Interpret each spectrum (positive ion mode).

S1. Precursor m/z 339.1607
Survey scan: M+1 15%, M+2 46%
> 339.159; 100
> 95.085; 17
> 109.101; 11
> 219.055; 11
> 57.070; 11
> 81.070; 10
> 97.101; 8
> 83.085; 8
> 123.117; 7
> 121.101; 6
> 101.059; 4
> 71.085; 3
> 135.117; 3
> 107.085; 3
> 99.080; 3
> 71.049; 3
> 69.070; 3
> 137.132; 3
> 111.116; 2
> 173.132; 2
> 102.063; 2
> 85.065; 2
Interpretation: Small ions: 173.132 C13H17+, 137.132 C10H17+, 135.117 C10H15+, 123.117 C9H15+, 121.101 C9H13+, 111.116 C8H15+, 109.101 C8H13+, 107.085 C8H11+, 101.059 C5H9O2+, 99.080 C6H11O+, 97.101 C7H13+, 95.085 C7H11+, 85.065 C5H9O+, 83.085 C6H11+, 81.070 C6H9+, 71.085 C5H11+, 71.049 C4H7O+, 69.070 C5H9+, 57.070 C4H9+. Observed at 0.1 min. Energy setting: 27.5.

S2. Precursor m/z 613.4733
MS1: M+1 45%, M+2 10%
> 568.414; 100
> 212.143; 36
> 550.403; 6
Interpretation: Candidate ion formulas, none certain: C41H61N2O2+ (94% of fragment height). Observed at 0.1 min. Energy setting: 27.5.

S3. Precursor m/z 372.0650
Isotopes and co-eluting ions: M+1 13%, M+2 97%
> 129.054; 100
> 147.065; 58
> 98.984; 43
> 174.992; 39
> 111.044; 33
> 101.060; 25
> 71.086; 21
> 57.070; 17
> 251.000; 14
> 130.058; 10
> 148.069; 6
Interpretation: Small ions: 147.065 C6H11O4+, 129.054 C6H9O3+, 111.044 C6H7O2+, 101.060 C5H9O2+, 71.086 C5H11+, 57.070 C4H9+. Observed at 0.1 min. Energy setting: 27.5.

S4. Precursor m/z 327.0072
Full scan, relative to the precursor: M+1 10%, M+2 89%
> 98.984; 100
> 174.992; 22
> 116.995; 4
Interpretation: Best ion formula, uncertain: C9H19Cl3O4P+. Observed at 0.1 min. Energy setting: 27.5.
Chance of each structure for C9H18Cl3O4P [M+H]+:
Tris(2-chloropropyl) phosphate, CC(Cl)COP(=O)(OCC(C)Cl)OCC(C)Cl, p=19%
Tris(1-chloro-2-propyl)phosphate, CC(CCl)OP(=O)(OC(C)CCl)OC(C)CCl, p=17%
bis(1-chloropropan-2-yl) 2-chloropropyl phosphate, CC(Cl)COP(=O)(OC(C)CCl)OC(C)CCl, p=6%
1-chloropropan-2-yl bis(2-chloropropyl) phosphate, CC(Cl)COP(=O)(OCC(C)Cl)OC(C)CCl, p=4%
Tris(3-chloropropyl) phosphate, O=P(OCCCCl)(OCCCCl)OCCCCl, p=4%
none of these, p=50%

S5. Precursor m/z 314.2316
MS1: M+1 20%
> 230.066; 100
> 272.112; 74
> 279.232; 72
> 57.070; 42 C4H9+
> 109.101; 42 C8H13+
> 83.085; 34 C6H11+
> 95.085; 34 C7H11+
> 272.080; 22
> 97.101; 18 C7H13+
> 123.117; 18 C9H15+
> 81.070; 17 C6H9+
> 149.059; 17 C9H9O2+
> 261.221; 16
> 93.057; 15
> 184.060; 15
> 121.101; 15 C9H13+
> 296.258; 15
> 80.049; 14
> 111.116; 14 C8H15+
> 67.054; 13 C5H7+
> 279.200; 13
> 97.064; 13 C6H9O+
Interpretation: Best ion formula, uncertain: C17H32NO4+. The call may need more than this one scan. Observed at 0.1 min. Energy setting: 27.5.

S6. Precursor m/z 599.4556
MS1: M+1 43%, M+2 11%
> 554.398; 100 C38H52NO2+ (loss of C2H7N)
> 198.127; 53 C14H16N+
> 181.101; 21 C14H13+
> 536.389; 7 C38H50NO+ (loss of C2H9NO)
> 89.060; 5
> 133.085; 4
Interpretation: Best ion formula, uncertain: C40H59N2O2+. Observed at 0.1 min. Energy setting: 27.5.

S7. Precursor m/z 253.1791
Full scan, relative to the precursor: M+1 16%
> 98.984; 100
> 197.117; 79 C11H17O3+ (loss of C4H8)
> 141.054; 23 C7H9O3+
> 57.070; 13 C4H9+
> 179.106; 7 C11H15O2+ (loss of C4H10O)
> 253.180; 7 C15H25O3+ precursor
> 116.994; 5
Interpretation: Ion C15H25O3+, likely [M+H]+ of C15H24O3; structure open. Observed at 0.1 min. Energy setting: 27.5.

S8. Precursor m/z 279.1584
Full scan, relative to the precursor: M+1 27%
> 149.023; 100 C8H5O3+
> 57.070; 13 C4H9+
> 167.081; 12
> 223.144; 10
> 167.033; 4 C8H7O4+
Interpretation: Tentatively Diisobutyl phthalate, CC(C)COC(=O)c1ccccc1C(=O)OCC(C)C or a related isomer (C16H22O4, [M+H]+). Observed at 0.1 min. Energy setting: 27.5.
Chance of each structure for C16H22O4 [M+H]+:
Dibutyl phthalate, CCCCOC(=O)c1ccccc1C(=O)OCCCC, p=30%
Diisobutyl phthalate, CC(C)COC(=O)c1ccccc1C(=O)OCC(C)C, p=24%
MEHP, CCCCC(CC)COC(=O)c1ccccc1C(=O)O, p=6%
Di-tert-butyl phthalate, CC(C)(C)OC(=O)c1ccccc1C(=O)OC(C)(C)C, p=3%
none of these, p=37%

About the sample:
Acquired on: Thermo Q Exactive Orbitrap
Run type: pooled QC
Method: positive mode
This injection: sample source: Heart; treatment: Control Diet; chromatography: Reversed phase; Imtakt Cadenza CD-C18 (150 x 2.1mm, 3um)
Study: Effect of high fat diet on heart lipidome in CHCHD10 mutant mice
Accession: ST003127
